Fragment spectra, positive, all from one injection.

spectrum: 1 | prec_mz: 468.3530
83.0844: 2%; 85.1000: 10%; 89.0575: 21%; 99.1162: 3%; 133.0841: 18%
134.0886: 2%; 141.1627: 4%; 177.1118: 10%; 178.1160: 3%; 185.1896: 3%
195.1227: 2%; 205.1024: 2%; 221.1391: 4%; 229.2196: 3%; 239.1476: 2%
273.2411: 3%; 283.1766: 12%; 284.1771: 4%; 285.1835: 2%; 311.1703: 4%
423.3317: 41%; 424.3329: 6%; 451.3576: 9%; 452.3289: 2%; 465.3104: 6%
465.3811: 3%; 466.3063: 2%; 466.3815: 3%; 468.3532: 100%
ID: Small ions: 141.1627 C10H21+, 99.1162 C7H15+, 85.1000 C6H13+. It comes off at 527 s.

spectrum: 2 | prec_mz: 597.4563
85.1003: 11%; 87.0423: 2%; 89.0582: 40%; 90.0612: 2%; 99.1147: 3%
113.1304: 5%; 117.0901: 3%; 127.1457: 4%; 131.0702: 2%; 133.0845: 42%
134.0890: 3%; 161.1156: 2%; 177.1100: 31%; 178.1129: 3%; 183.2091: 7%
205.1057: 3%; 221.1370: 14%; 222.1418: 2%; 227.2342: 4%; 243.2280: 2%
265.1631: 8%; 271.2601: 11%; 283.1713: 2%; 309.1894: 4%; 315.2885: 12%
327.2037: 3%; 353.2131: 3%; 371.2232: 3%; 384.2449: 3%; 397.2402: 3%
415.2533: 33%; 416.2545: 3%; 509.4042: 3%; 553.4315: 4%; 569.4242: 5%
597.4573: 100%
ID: Neutral losses: C2H4 to 569.4242. Small ions: 117.0901 C6H13O2+, 85.1003 C6H13+. It comes off at 550 s.

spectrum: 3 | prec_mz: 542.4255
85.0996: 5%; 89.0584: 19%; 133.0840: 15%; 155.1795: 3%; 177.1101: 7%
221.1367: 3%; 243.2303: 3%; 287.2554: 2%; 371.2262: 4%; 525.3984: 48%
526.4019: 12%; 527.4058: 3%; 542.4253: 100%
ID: C27H60NO9+; most likely C27H56O9 as [M+NH4]+. No structure assigned. Class: Organooxygen compounds. A better scan would help confirm this. It comes off at 519 s.
Chance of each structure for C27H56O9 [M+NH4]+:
CCCCCCCCCCCOCCOCCOCCOCCOCCOCCOCCOCCO, p=38%
other, p=62%
Peak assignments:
525.3984 C27H57O9+ (NH3 lost)
371.2262 C16H35O9+
287.2554 C17H35O3+
243.2303 C15H31O2+
221.1367 C10H21O5+
133.0840 C6H13O3+
89.0584 C4H9O2+
85.0996 C6H13+

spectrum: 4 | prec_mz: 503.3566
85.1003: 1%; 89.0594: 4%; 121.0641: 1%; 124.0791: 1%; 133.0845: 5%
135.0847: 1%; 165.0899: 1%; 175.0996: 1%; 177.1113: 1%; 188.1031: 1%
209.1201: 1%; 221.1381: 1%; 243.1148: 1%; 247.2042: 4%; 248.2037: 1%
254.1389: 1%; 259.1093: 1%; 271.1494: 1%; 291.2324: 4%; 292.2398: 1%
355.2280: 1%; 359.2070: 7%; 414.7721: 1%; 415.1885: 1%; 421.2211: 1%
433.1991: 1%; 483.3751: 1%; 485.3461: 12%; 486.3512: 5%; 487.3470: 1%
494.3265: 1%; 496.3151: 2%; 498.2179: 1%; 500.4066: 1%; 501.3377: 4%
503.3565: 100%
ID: Small ions: 121.0641 C8H9O+, 89.0594 C4H9O2+, 85.1003 C6H13+. Possible markers: 89.0594 (polyethylene glycol unit). It comes off at 526 s.

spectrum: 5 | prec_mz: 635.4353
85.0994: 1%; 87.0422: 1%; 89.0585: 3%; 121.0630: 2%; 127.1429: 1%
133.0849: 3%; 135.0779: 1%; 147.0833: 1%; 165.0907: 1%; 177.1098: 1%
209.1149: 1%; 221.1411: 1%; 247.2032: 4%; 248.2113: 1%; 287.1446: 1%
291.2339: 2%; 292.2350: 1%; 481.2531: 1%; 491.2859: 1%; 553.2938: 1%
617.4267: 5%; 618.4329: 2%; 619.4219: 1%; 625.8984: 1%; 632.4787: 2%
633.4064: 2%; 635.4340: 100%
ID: Small ions: 133.0849 C6H13O3+, 89.0585 C4H9O2+. Possible markers: 133.0849 (polyethylene glycol unit), 89.0585 (polyethylene glycol unit). It comes off at 525 s.

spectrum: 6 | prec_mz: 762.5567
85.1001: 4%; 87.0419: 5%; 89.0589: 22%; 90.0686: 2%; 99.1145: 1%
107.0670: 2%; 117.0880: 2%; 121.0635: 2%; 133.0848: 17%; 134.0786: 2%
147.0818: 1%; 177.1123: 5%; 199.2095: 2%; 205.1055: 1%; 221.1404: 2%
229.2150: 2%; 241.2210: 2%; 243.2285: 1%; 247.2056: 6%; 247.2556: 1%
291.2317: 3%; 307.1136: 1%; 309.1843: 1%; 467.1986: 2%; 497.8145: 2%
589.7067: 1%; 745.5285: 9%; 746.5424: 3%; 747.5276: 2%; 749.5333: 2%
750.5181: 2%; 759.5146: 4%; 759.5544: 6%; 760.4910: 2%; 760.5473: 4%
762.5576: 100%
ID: Neutral losses: NH3 to 745.5285. Small ions: 133.0848 C6H13O3+, 89.0589 C4H9O2+, 85.1001 C6H13+. Possible markers: 133.0848 (polyethylene glycol unit), 89.0589 (polyethylene glycol unit). It comes off at 524 s.

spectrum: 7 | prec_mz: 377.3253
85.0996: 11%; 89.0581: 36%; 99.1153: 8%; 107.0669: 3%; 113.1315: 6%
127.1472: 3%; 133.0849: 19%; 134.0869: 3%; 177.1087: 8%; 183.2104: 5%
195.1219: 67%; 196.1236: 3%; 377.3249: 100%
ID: C21H45O5+; most likely C21H44O5 as [M+H]+. No structure assigned. A better scan would help confirm this. It comes off at 546 s.
Chance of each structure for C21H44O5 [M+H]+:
2-[2-[2-(2-tridecoxyethoxy)ethoxy]ethoxy]ethanol, CCCCCCCCCCCCCOCCOCCOCCOCCO, p=30%
2-[2-[2-(2-tridecan-5-yloxyethoxy)ethoxy]ethoxy]ethanol, CCCCCCCCC(CCCC)OCCOCCOCCOCCO, p=5%
2-[2-[2-(2-tridecan-6-yloxyethoxy)ethoxy]ethoxy]ethanol, CCCCCCCC(CCCCC)OCCOCCOCCOCCO, p=3%
1-[2-[2-[2-(2-hexoxyethoxy)ethoxy]ethoxy]ethoxy]heptane, CCCCCCCOCCOCCOCCOCCOCCCCCC, p=3%
2-[2-[2-[2-(11-methyldodecoxy)ethoxy]ethoxy]ethoxy]ethanol, CC(C)CCCCCCCCCCOCCOCCOCCOCCO, p=3%
other, p=56%
Peak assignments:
377.3249 C21H45O5+ (precursor)
195.1219 C8H19O5+
183.2104 C13H27+
127.1472 C9H19+
113.1315 C8H17+
99.1153 C7H15+

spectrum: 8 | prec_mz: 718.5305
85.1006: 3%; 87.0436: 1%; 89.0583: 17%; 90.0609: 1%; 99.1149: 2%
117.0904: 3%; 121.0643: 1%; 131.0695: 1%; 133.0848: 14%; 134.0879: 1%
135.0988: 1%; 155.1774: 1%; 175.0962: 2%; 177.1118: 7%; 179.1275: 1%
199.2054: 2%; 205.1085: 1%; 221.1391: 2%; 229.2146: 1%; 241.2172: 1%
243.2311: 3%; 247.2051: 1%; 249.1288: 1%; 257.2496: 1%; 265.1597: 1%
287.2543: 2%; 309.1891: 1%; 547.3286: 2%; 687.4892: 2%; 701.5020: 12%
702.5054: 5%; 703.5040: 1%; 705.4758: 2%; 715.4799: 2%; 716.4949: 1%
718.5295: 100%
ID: Neutral losses: NH3 to 701.5020. Small ions: 133.0848 C6H13O3+, 131.0695 C6H11O3+, 121.0643 C8H9O+, 117.0904 C6H13O2+, 87.0436 C4H7O2+, 85.1006 C6H13+. Possible markers: 133.0848 (polyethylene glycol unit). It comes off at 522 s.

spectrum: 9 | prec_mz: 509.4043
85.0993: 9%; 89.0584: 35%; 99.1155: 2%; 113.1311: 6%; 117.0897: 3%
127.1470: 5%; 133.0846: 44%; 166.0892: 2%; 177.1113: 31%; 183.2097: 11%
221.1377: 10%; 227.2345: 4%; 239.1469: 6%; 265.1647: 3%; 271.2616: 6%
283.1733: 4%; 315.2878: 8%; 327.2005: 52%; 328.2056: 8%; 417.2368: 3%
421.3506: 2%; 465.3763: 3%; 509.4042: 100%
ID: C27H57O8+; most likely C27H56O8 as [M+H]+. No structure assigned. It comes off at 550 s.
Chance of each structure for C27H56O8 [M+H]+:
CCCCCCCCCCCCCOCCOCCOCCOCCOCCOCCOCCO, p=27%
CC(C)CCCCCCCCCCOCCOCCOCCOCCOCCOCCOCCO, p=11%
other, p=62%
Peak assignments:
509.4042 C27H57O8+ (precursor)
465.3763 C25H53O7+ (C2H4O lost)
421.3506 C23H49O6+ (C4H8O2 lost)
315.2878 C19H39O3+
283.1733 C12H27O7+
271.2616 C17H35O2+
239.1469 C10H23O6+
227.2345 C15H31O+
183.2097 C13H27+
127.1470 C9H19+
117.0897 C6H13O2+
113.1311 C8H17+
99.1155 C7H15+

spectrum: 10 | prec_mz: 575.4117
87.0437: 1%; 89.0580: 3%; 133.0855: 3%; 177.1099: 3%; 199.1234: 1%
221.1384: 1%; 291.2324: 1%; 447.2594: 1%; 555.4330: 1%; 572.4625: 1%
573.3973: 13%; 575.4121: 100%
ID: Ion formula C29H60NaO9+; adduct and structure open. Another ion of the same compound would help confirm this. It comes off at 535 s.

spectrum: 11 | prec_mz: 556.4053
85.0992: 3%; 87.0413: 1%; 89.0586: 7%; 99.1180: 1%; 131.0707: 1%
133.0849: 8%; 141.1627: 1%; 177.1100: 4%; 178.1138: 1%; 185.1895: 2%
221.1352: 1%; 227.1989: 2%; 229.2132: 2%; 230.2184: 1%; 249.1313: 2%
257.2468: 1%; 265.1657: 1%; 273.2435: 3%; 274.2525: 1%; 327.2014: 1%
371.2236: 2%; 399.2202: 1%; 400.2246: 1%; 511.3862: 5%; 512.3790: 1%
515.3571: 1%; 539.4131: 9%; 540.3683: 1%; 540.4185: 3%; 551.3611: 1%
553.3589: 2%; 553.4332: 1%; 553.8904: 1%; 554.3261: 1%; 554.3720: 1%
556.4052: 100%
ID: Small ions: 141.1627 C10H21+, 133.0849 C6H13O3+, 89.0586 C4H9O2+. Possible markers: 133.0849 (polyethylene glycol unit), 89.0586 (polyethylene glycol unit). It comes off at 524 s.

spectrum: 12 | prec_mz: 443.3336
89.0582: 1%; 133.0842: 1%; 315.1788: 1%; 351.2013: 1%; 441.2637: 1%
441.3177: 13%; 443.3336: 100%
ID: Ion formula C23H48NaO6+; adduct and structure open. Another ion of the same compound would help confirm this. It comes off at 534 s.

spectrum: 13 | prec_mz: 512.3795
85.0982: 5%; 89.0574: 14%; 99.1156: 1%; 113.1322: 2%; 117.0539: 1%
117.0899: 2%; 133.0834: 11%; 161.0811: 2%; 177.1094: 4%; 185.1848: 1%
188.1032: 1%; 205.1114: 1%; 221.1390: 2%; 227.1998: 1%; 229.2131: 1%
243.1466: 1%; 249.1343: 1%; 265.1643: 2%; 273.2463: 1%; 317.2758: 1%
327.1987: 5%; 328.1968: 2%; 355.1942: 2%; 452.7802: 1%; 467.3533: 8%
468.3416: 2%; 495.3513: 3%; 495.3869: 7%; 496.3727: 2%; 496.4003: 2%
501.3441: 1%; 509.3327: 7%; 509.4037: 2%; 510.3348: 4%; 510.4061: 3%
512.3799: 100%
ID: Neutral losses: NH3 to 495.3513. Small ions: 161.0811 C8H9N4+, 117.0539 C5H9O3+, 113.1322 C8H17+, 99.1156 C7H15+. It comes off at 527 s.

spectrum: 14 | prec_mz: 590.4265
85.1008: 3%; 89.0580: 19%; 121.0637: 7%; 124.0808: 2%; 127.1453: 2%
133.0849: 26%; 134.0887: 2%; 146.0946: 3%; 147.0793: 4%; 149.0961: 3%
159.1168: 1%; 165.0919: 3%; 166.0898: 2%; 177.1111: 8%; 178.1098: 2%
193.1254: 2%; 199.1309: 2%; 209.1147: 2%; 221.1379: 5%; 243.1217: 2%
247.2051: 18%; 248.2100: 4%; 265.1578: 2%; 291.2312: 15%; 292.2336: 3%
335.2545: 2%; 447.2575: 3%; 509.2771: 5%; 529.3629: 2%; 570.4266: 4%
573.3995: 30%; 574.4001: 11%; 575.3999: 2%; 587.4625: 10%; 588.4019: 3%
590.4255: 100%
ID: Small ions: 133.0849 C6H13O3+, 121.0637 C8H9O+, 85.1008 C6H13+. Possible markers: 133.0849 (polyethylene glycol unit). It comes off at 527 s.

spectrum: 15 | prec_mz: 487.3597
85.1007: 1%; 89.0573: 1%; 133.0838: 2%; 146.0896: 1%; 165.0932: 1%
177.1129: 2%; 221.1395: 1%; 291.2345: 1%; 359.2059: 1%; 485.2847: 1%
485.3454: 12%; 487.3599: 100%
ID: Ion formula C25H52NaO7+; adduct and structure open. Another ion of the same compound would help confirm this. It comes off at 533 s.

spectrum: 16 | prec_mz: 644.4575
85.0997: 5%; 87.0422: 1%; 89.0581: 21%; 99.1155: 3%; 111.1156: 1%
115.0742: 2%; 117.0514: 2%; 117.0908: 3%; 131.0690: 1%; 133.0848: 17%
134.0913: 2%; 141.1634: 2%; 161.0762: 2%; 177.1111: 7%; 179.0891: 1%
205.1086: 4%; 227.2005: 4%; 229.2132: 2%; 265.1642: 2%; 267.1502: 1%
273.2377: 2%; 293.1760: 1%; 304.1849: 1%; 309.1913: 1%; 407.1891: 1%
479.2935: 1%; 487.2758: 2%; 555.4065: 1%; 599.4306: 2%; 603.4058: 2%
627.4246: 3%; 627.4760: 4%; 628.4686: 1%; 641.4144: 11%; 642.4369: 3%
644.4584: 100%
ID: Small ions: 141.1634 C10H21+, 133.0848 C6H13O3+, 117.0908 C6H13O2+, 111.1156 C8H15+, 99.1155 C7H15+. Possible markers: 133.0848 (polyethylene glycol unit). It comes off at 524 s.

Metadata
MS platform: maXis
Method: maXis
Run type: blank
Study: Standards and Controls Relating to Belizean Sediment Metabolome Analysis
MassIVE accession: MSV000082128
